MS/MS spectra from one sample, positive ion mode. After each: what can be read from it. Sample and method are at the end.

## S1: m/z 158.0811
strong (>30%): 83.0492 [C5H7O+ (C2H5NO2 lost)] 98.0600 [C5H8NO+ (C2H4O2 lost)] 114.0661
medium (5-30%): 55.0547 [C4H7+ (C3H5NO3 lost)] 70.0654 [C4H8N+ (C3H4O3 lost)] 112.0756 [C6H10NO+ (CH2O2 lost)] 112.1121 115.9639 116.0706 [C5H10NO2+ (C2H2O lost)] 158.0812 [C7H12NO3+ precursor]
Likely formula C7H11NO3 ([M+H]+, ion C7H12NO3+). Estimated probability 0.87. Elutes at 633 s.

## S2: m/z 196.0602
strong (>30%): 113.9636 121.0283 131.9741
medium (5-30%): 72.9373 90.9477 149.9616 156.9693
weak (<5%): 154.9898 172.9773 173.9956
Composition C9H10NO4+; not identified further. Much of the strong signal is not assigned to this ion. Elutes at 611 s.

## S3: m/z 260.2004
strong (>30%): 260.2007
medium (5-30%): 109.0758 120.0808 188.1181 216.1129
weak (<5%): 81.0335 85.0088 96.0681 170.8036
Ion formula probably C17H26NO+. This scan alone may not settle the call. Elutes at 635 s.

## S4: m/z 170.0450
strong (>30%): 95.0126 [C5H3O2+ (C2H5NO2 lost)] 124.0393 [C6H6NO2+ (CH2O2 lost)] 152.0706
medium (5-30%): 98.0600 [C5H8NO+ (C2O3 lost)] 100.0756 111.0441 [C6H7O2+ (CHNO2 lost)] 124.0756 128.0703 142.0861 147.0249
[M+H]+ of C7H7NO4; probably N-(2-furoyl)glycine, O=C(O)CNC(=O)c1ccco1 or a near isomer. Estimated probability 0.74. Elutes at 591 s.
Structure candidates for C7H7NO4 [M+H]+, most likely first: N-(2-furoyl)glycine, O=C(O)CNC(=O)c1ccco1 (25%); none of these (75%)

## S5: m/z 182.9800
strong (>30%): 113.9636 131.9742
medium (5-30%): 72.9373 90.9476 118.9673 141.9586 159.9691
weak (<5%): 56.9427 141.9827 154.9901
Likely inorganic or metal-containing ion. Estimated probability 0.80. Elutes at 624 s.

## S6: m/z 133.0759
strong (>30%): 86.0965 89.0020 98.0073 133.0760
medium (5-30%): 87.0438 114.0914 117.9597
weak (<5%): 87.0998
Ion formula probably C8H9N2+. This ion alone may not settle the call. Much of the strong signal is not assigned to this ion. Elutes at 669 s.

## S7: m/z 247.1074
strong (>30%): 84.0445 [C4H6NO+ (C9H9NO2 lost)] 91.0542 [C7H7+ (C6H8N2O3 lost)] 124.0869 129.0657 [C5H9N2O2+ (C8H6O lost)] 138.9812 182.9708
medium (5-30%): 136.0757 [C8H10NO+ (C5H5NO2 lost)] 163.0026 177.9674 230.1392
[M+H]+ of C13H14N2O3; best candidate, uncertain: Antineoplaston A10, O=C1CCC(NC(=O)Cc2ccccc2)C(=O)N1. Class: Carboxylic acids and derivatives. Estimated probability 0.58. Elutes at 620 s.
Structure candidates, most likely first: Antineoplaston A10, O=C1CCC(NC(=O)Cc2ccccc2)C(=O)N1 as [M+H]+ (58%); Phenylacetylglutamine, NC(=O)CCC(NC(=O)Cc1ccccc1)C(=O)O as [M+H-H2O]+ (4%); O=C1CCC(NC(=O)C2=CC=CCC=C2)C(=O)N1 as [M+H]+ (3%); none of these (35%)

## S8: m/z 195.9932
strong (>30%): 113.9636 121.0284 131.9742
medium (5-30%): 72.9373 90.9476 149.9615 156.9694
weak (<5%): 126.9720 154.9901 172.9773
Likely inorganic or metal-containing ion. Estimated probability 0.80. Elutes at 616 s.

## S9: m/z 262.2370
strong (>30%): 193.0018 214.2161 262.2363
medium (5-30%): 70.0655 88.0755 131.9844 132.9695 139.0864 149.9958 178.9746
Composition C14H32NO3+; not identified further. This scan alone may not settle the call. Elutes at 613 s.

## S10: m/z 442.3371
strong (>30%): 59.0495 [C3H7O+] 117.0908 [C6H13O2+]
medium (5-30%): 118.0936 131.8562 156.1076 175.1331 [C9H19O3+]
[M+NH4]+ of C21H44O8; best candidate, uncertain: PPG (7), CC(O)COC(C)COC(C)COC(C)COC(C)COC(C)COC(C)CO. Class: Organooxygen compounds. Estimated probability 0.67. Elutes at 614 s.
Structure candidates for C21H44O8 [M+NH4]+, most likely first: PPG (7), CC(O)COC(C)COC(C)COC(C)COC(C)COC(C)COC(C)CO (67%); CC(O)COCC(C)OCC(C)OCC(C)OCC(C)OCC(C)OCC(C)O (3%); none of these (30%)

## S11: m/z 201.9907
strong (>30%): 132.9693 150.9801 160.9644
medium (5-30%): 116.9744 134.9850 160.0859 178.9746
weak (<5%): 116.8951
Likely inorganic or metal-containing ion. Estimated probability 0.80. Elutes at 672 s.

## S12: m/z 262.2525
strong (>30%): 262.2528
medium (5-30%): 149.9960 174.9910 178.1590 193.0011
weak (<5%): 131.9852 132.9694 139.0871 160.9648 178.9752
No formula scored well. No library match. Elutes at 620 s.

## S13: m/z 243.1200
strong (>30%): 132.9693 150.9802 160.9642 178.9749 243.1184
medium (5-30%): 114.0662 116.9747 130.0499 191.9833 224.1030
Low-mass fragments fit 114.0662 C4H8N3O+. No formula scored well. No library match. Elutes at 602 s.

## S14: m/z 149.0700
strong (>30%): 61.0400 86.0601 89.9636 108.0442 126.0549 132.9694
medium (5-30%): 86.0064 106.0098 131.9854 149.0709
Ion formula probably C8H9N2O+. Elutes at 631 s.

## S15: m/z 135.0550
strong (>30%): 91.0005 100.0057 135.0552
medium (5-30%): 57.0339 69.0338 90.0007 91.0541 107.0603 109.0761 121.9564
Ion formula probably C7H7N2O+. This spectrum alone may not be enough to confirm it. Elutes at 626 s.

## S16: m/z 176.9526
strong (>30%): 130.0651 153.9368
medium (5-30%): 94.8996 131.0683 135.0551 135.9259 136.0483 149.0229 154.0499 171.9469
No formula scored well. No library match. Elutes at 624 s.

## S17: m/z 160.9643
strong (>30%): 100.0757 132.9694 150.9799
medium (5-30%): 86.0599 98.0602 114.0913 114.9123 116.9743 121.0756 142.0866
Mass differences fit CO to 132.9694, CO2 to 116.9743. No formula scored well. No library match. Elutes at 643 s.

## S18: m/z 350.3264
strong (>30%): 71.0858 [C5H11+] 89.0598 151.0966 [C6H15O4+ (C13H29N lost)]
medium (5-30%): 57.0703 [C4H9+] 133.0857 157.8933 170.0203
[M+NH4]+ of C19H40O4; a weak lead is 2-[2-(2-tridecoxyethoxy)ethoxy]ethanol, CCCCCCCCCCCCCOCCOCCOCCO or something close to it. Class: Organooxygen compounds. Estimated probability 0.57. Elutes at 642 s.
Structure candidates for C19H40O4 [M+NH4]+, most likely first: 2-[2-(2-tridecoxyethoxy)ethoxy]ethanol, CCCCCCCCCCCCCOCCOCCOCCO (57%); 2-[2-[2-(11-methyldodecoxy)ethoxy]ethoxy]ethanol, CC(C)CCCCCCCCCCOCCOCCOCCO (7%); none of these (36%)

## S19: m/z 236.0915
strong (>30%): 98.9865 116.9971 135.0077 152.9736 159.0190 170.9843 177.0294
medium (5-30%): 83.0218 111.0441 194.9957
Likely calcium adduct ion: CaC6H18N3O4+. Estimated probability 0.68. Elutes at 599 s.

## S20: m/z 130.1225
strong (>30%): 84.0808 [C5H10N+ (C2H6O lost)] 87.0917 130.1227 [C7H16NO+ precursor]
medium (5-30%): 56.0499 [C3H6N+ (C4H10O lost)] 59.0608 70.0654 [C4H8N+ (C3H8O lost)] 74.0967 [C4H12N+ (C3H4O lost)] 85.0649 [C5H9O+ (C2H7N lost)] 87.0041 112.0756
Likely formula C7H15NO ([M+H]+, ion C7H16NO+). Estimated probability 0.74. Elutes at 661 s.

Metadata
MS platform: Q Exactive
Run type: blank
Method: C18 RP-UHPLC positive mode, Q Exactive
Study: SEED Grants - - Urine
MassIVE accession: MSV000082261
